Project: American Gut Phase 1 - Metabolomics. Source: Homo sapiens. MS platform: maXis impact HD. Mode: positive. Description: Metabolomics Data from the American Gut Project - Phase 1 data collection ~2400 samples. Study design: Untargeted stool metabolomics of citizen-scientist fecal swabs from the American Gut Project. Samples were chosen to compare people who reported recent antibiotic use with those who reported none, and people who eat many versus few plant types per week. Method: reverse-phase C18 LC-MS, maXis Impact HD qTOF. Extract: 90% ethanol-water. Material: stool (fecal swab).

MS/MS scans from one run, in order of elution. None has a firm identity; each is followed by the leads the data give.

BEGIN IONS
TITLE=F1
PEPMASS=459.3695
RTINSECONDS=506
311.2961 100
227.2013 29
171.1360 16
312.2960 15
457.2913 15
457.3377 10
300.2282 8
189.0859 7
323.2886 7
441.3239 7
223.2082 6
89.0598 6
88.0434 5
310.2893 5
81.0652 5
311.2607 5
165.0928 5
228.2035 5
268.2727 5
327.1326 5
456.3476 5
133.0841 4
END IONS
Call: Ion formula probably C26H51O6+. A better scan would help confirm this.

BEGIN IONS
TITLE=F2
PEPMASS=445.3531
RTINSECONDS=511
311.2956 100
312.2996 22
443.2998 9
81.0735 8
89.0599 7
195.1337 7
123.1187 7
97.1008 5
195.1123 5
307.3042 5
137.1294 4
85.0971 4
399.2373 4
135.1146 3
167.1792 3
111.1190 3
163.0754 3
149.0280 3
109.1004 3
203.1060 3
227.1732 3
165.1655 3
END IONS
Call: Ion formula probably C25H49O6+. A better scan would help confirm this.
Annotated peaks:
  311.2956: C20H39O2+
  97.1008: C7H13+

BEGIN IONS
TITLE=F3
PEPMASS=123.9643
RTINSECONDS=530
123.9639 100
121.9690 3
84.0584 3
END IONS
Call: Reads as inorganic or metal-containing ion. A better scan would help confirm this.

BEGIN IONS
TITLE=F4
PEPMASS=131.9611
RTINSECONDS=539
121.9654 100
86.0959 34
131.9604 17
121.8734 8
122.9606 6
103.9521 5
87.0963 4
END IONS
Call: Reads as inorganic or metal-containing ion. A better scan would help confirm this.

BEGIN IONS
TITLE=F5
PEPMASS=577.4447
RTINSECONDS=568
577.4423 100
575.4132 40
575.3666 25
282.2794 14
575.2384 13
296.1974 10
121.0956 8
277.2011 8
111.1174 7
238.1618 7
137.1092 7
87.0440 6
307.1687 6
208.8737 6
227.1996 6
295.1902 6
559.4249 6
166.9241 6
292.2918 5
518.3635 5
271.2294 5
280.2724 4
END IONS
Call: Ion formula probably C35H61O6+. A better scan would help confirm this.

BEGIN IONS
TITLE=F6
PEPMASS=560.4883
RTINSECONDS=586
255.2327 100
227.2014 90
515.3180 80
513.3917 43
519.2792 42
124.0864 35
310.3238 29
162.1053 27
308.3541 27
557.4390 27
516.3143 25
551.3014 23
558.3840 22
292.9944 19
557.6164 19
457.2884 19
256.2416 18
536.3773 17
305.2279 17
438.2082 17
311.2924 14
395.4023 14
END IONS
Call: Ion formula probably C32H66NO6+. This ion alone may not settle the call.

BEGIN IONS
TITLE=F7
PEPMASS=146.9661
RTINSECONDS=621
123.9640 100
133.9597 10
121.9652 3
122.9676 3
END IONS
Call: Reads as inorganic or metal-containing ion.

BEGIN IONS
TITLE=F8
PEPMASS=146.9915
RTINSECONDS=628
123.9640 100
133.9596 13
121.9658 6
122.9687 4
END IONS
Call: Reads as inorganic or metal-containing ion.

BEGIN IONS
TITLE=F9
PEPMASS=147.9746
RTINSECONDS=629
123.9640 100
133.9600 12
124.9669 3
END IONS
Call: Reads as inorganic or metal-containing ion.
